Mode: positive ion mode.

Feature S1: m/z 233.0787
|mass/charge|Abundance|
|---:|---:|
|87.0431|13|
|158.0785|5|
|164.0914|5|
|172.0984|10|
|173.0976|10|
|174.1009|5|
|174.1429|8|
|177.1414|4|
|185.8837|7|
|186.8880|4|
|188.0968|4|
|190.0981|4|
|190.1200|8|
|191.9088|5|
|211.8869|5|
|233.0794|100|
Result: The ion is C11H14NaO4+. Another ion of the same compound would help confirm this. RT 3.9 min.

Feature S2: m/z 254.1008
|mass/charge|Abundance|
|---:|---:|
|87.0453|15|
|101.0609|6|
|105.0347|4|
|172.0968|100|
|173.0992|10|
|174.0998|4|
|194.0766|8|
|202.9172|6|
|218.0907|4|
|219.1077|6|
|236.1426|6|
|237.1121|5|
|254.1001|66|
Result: Tentative formulas, best first: C12H16NO5+, score 0.16. Low-mass fragments fit 101.0609 C5H9O2+, 87.0453 C4H7O2+. RT 4.1 min.

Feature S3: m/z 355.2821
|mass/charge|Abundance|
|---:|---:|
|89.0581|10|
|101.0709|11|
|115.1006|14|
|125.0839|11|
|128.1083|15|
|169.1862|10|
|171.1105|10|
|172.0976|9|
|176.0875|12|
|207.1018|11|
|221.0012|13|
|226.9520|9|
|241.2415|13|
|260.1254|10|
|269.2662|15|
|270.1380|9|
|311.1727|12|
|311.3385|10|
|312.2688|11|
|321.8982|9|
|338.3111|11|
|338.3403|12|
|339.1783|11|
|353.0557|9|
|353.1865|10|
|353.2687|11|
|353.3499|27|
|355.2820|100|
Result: Low-mass fragments fit 128.1083 C7H14NO+, 101.0709 C4H9N2O+. RT 4.1 min.

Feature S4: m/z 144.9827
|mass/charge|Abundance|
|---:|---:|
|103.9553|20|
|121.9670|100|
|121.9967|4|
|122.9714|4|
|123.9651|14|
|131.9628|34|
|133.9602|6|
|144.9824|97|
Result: Tentative composition C5H2N2NaS+. The call may need more than this one scan. Much of the strong signal is not assigned to this ion. RT 4.1 min.

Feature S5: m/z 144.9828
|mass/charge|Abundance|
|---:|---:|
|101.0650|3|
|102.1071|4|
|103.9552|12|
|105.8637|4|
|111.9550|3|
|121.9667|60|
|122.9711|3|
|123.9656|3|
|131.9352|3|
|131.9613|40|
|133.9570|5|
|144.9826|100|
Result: Tentative composition C5H2N2NaS+. The call may need more than this one scan. Much of the strong signal is not assigned to this ion. RT 4.2 min.

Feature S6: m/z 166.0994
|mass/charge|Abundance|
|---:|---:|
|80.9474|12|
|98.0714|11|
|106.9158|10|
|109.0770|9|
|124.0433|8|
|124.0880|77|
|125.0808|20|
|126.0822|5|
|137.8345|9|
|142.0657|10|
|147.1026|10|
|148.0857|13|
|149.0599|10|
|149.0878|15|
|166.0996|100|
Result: Tentative formulas, best first: C8H12N3O+, score 0.27. Precursor loses C2H2O to 124.0880. Low-mass fragments fit 109.0770 C6H9N2+. RT 4.2 min.

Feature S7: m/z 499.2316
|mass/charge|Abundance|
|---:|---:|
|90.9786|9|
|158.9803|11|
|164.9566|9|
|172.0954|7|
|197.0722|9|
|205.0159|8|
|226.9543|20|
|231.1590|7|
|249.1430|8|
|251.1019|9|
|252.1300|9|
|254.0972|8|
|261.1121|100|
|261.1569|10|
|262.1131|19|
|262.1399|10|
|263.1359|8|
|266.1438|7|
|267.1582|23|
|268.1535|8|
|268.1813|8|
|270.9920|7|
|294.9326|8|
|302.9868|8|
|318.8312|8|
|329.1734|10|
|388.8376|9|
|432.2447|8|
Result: Tentative composition C26H36NaO8+. A better scan would help confirm this. Confidence 0.87. RT 4.2 min.
Peaks: 90.9786: C3NaO2+; 231.1590: C12H23O4+

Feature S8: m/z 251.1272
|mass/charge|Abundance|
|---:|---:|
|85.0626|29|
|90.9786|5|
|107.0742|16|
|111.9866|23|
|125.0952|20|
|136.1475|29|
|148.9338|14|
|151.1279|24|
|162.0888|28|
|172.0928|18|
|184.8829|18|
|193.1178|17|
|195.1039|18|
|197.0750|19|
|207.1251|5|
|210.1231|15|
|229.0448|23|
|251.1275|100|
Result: Tentative composition C12H20NaO4+. Another ion of the same compound would help confirm this. RT 4.2 min.

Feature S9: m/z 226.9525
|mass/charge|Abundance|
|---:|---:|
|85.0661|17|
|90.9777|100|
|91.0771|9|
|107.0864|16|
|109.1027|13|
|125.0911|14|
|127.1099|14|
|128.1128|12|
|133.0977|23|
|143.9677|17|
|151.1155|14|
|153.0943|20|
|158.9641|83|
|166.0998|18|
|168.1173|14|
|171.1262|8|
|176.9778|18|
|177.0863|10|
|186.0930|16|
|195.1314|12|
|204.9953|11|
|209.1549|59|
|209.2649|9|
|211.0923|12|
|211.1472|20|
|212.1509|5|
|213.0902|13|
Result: No annotation. RT 4.3 min.

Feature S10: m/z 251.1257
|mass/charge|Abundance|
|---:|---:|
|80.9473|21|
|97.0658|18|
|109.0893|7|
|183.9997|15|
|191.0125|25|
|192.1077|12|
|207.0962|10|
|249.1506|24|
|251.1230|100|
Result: Tentative composition C12H20NaO4+. Another ion of the same compound would help confirm this. RT 4.3 min.

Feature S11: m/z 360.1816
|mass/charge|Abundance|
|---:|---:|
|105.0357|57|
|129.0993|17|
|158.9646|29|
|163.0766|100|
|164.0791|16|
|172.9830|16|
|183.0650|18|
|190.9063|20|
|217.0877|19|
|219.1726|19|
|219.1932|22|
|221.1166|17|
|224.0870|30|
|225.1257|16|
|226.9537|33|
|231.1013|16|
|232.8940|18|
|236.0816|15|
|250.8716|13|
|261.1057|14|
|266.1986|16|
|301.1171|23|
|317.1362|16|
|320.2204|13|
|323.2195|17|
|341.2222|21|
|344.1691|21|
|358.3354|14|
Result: Tentative composition C20H26NO5+. Much of the strong signal is not assigned to this ion. RT 4.3 min.

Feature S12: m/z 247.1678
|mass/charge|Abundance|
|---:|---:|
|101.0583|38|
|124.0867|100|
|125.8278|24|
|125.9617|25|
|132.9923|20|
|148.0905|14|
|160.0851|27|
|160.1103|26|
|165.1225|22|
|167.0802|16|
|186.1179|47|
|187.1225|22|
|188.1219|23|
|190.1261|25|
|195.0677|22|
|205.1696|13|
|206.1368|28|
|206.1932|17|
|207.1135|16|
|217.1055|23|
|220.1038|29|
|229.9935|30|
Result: Tentative composition C12H19N6+. The call may need more than this one scan. Much of the strong signal is not assigned to this ion. RT 4.3 min.

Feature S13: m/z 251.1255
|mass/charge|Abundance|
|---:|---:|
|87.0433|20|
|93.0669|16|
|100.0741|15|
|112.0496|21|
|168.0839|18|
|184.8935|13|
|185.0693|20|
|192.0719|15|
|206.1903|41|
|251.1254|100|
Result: Tentative composition C12H20NaO4+. Another ion of the same compound would help confirm this. RT 4.3 min.

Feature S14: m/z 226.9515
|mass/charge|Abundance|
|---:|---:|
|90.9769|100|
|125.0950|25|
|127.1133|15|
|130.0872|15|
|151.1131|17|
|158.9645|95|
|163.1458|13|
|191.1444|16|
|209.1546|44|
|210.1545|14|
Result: Not annotated. RT 4.4 min.

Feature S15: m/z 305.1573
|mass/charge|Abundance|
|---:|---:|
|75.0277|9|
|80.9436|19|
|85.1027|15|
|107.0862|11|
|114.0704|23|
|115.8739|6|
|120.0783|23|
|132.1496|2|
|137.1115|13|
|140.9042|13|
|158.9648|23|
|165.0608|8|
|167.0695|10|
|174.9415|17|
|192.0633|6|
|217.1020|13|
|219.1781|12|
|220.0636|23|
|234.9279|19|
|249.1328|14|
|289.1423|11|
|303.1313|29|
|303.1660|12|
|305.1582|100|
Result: Low-mass fragments fit 132.1496 C6H18N3+, 107.0862 C8H11+, 85.1027 C6H13+. RT 4.4 min.

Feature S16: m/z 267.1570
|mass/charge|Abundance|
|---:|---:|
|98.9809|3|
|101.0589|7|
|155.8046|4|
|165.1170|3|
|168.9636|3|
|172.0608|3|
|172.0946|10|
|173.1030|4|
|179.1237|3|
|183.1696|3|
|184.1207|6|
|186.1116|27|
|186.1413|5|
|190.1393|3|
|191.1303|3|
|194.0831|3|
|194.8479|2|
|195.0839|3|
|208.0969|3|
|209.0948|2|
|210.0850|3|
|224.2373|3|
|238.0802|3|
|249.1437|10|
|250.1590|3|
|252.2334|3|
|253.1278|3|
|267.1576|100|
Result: Tentative composition C15H23O4+. A better scan would help confirm this. RT 4.4 min.

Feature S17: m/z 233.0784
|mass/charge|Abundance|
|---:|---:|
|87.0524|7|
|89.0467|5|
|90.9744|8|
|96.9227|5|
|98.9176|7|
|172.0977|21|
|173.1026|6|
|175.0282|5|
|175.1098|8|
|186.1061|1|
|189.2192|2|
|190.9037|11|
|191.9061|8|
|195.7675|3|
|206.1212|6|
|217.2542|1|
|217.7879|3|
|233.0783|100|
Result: Tentative composition C11H14NaO4+. Another ion of the same compound would help confirm this. RT 4.5 min.

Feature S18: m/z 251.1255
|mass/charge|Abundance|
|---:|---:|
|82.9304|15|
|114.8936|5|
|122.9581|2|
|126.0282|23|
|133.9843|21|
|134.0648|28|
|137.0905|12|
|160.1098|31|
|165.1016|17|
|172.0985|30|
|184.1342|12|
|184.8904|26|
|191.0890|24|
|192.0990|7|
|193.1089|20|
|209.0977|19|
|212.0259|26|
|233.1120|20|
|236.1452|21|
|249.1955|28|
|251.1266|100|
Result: Tentative composition C12H20NaO4+. Another ion of the same compound would help confirm this. Much of the strong signal is not assigned to this ion. RT 4.5 min.

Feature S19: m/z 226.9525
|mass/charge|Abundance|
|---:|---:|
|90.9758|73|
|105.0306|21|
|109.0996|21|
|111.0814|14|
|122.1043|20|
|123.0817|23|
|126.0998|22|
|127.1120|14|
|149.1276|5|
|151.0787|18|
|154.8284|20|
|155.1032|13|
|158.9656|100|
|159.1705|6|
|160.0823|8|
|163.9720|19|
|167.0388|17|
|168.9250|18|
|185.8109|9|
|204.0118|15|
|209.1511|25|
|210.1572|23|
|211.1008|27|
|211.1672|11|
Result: Unknown. RT 4.5 min.

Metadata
Organism: Homo sapiens
Mass spectrometer: maXis (Bruker Daltonics maXis series)
Preparation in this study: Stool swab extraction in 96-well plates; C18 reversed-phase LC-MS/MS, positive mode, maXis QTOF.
Sample: material: human stool
Project: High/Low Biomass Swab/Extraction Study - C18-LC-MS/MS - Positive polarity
Tags: HighBiomass, LowBiomass
